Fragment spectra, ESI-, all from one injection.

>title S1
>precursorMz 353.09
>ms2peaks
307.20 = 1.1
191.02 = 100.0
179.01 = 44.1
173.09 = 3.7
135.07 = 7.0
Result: Best ion formula, uncertain: C16H17O9-. This spectrum alone may not be enough to confirm it.

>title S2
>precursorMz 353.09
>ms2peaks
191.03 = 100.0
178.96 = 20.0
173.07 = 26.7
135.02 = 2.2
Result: Best ion formula, uncertain: C16H17O9-. This spectrum alone may not be enough to confirm it.

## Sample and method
MS platform: LTQ-FT
